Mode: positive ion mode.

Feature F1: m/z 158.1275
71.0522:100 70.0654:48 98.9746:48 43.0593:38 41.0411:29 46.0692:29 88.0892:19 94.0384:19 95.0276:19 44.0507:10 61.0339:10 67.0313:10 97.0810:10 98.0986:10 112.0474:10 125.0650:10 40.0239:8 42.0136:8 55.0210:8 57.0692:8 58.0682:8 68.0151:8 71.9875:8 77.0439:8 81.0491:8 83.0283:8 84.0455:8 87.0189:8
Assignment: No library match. Formula: undetermined. Fragments with one fitting formula: 70.0654 C4H8N+, 57.0692 C4H9+. Often a marker: 70.0654 (proline immonium); isomers are possible. Retention 195 s.

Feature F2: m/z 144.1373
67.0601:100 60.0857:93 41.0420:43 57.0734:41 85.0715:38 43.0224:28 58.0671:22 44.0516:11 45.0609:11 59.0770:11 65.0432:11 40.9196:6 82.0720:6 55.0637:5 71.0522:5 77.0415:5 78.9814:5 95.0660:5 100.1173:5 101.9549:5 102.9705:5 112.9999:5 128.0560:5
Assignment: Ion formula probably C8H18NO+. Much of the strong signal is not assigned to this ion. Retention 196 s.

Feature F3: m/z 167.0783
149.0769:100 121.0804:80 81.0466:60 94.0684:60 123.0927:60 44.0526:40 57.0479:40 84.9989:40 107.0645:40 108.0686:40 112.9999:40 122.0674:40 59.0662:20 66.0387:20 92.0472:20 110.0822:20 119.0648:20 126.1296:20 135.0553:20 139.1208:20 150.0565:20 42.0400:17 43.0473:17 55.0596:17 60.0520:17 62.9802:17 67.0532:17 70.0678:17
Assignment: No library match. Formula: undetermined. Precursor loses C2H5NO2 to 92.0472. Retention 196 s.

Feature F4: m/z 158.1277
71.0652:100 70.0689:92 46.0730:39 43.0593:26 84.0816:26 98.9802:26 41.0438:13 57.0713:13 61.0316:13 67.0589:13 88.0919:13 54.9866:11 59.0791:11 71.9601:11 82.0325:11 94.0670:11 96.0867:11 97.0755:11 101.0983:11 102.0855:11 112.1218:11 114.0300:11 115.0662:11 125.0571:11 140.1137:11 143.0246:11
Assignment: Ion formula probably C7H16N3O+. Much of the strong signal is not assigned to this ion. Retention 197 s.

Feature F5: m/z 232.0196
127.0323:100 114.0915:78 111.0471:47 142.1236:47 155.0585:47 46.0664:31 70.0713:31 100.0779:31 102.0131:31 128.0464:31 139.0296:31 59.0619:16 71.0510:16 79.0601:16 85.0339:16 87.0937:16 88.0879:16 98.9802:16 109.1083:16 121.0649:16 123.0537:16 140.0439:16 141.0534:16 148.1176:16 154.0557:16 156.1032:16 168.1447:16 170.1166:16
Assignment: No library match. Formula: undetermined. Retention 197 s.

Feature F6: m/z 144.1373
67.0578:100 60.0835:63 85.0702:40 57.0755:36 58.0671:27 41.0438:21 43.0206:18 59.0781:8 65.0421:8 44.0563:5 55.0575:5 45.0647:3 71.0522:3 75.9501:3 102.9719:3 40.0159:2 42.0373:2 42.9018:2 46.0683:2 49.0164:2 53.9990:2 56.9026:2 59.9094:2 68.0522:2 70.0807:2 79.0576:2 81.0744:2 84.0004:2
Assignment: Ion formula probably C8H18NO+. Much of the strong signal is not assigned to this ion. Retention 197 s.

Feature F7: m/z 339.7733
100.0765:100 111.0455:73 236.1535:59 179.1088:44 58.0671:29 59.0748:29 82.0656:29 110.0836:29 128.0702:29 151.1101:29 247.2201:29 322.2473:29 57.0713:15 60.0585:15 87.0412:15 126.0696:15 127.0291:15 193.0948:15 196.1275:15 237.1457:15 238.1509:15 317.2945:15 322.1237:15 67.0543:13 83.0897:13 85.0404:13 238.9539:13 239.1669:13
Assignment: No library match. Formula: undetermined. Fragments with one fitting formula: 85.0404 C3H5N2O+, 58.0671 C3H8N+, 57.0713 C4H9+. The spectrum may be mixed. Retention 199 s.

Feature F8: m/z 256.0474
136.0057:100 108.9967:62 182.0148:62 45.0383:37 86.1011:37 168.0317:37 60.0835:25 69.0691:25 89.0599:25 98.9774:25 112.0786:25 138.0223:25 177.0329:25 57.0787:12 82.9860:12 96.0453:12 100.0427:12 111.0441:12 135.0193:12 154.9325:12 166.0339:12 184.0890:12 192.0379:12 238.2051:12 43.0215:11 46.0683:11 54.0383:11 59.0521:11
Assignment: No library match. Formula: undetermined. Fragments with one fitting formula: 89.0599 C4H9O2+, 69.0691 C5H9+. Often a marker: 89.0599 (polyethylene glycol unit); isomers are possible. Retention 200 s.

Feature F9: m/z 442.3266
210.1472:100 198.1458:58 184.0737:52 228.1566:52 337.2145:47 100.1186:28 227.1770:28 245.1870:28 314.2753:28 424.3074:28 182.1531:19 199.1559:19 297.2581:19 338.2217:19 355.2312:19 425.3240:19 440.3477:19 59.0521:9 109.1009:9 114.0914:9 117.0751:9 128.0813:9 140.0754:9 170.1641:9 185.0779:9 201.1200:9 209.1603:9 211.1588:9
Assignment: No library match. Formula: undetermined. Retention 201 s.

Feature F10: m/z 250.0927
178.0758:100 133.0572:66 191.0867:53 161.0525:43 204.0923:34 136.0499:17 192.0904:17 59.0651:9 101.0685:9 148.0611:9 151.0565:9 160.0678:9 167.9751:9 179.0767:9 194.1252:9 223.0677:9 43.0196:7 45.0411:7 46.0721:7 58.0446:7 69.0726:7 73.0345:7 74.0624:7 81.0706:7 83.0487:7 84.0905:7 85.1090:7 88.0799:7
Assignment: Ion formula probably C10H12N5O3+. Much of the strong signal is not assigned to this ion. Retention 202 s.

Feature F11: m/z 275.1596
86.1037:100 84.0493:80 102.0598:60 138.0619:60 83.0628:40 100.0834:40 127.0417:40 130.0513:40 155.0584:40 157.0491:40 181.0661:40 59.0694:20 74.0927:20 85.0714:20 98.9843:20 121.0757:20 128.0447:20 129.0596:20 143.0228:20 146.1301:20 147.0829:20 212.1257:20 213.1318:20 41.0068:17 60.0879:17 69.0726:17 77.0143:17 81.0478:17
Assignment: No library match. Formula: undetermined. Fragments with one fitting formula: 146.1301 C6H16N3O+. Retention 203 s.

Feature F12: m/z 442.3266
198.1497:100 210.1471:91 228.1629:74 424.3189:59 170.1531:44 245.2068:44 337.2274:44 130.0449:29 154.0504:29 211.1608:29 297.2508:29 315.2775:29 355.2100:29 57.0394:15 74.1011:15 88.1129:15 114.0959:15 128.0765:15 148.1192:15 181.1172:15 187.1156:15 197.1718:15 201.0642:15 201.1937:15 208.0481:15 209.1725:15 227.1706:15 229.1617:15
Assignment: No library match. Formula: undetermined. Precursor loses H2O to 424.3189. Fragments with one fitting formula: 88.1129 C5H14N+. Retention 203 s.

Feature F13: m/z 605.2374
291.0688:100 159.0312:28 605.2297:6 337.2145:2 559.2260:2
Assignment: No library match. Ranked ion formulas (unconfirmed): C35H33N4O6+ (89% of fragment height). Retention 203 s.

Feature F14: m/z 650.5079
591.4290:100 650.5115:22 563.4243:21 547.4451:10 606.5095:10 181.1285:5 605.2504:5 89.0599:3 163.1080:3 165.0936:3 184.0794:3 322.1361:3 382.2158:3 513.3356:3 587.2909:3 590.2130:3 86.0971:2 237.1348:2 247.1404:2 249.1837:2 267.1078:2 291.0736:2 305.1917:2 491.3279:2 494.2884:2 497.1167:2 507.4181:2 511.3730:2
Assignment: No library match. Ranked ion formulas (unconfirmed): C37H68N3O6+ (61% of fragment height). Retention 203 s.

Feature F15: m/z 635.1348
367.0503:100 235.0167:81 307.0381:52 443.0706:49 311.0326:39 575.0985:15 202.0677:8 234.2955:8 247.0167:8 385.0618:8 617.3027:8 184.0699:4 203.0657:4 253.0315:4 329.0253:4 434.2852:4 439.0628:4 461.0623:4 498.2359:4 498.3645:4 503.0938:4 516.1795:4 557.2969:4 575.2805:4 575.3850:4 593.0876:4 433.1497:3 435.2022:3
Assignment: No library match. Ranked ion formulas (unconfirmed): C27H27N2O16+ (77% of fragment height). Precursor loses C12H20O10 to 311.0326. Retention 204 s.

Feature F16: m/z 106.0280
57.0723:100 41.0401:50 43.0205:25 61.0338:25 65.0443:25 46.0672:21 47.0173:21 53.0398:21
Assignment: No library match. Formula: undetermined. Fragments with one fitting formula: 53.0398 C4H5+, 41.0401 C3H5+. Retention 204 s.

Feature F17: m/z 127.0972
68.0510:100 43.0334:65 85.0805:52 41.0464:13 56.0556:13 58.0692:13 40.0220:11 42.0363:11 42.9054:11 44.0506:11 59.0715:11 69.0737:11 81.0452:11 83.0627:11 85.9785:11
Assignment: Ion formula probably C5H11N4+. The call may need more than this one scan. Much of the strong signal is not assigned to this ion. Retention 204 s.

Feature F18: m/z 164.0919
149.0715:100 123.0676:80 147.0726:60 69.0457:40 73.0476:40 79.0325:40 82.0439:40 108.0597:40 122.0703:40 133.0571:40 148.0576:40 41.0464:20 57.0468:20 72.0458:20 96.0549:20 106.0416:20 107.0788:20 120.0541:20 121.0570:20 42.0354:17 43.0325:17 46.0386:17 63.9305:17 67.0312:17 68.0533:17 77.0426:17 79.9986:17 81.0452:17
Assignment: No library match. Formula: undetermined. Fragments with one fitting formula: 72.0458 C3H6NO+, 69.0457 C3H5N2+, 42.0354 C2H4N+. Retention 204 s.

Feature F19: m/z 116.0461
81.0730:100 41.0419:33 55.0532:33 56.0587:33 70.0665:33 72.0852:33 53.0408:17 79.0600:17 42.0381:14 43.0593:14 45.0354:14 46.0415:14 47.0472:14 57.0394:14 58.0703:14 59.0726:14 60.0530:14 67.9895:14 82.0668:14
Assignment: Ion formula probably C6H7NNa+. This ion alone may not settle the call. Much of the strong signal is not assigned to this ion. Retention 205 s.

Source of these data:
Organism: Haliotis discus hannai
Mass spectrometer: ABI Sciex 5600 TripleTOF
Material: hepatopancreas
Treatment: 31 °C acute heat for 3 hours
Acclimation: 30 °C for 62 days
Method: positive ion mode, HILIC
Run details: heat exposure: group H exposure to 31°C for 3hours; chromatography: HILIC; Acquity UPLC BEH Amide (100 x 2.1mm, 1.7µm)
Dataset: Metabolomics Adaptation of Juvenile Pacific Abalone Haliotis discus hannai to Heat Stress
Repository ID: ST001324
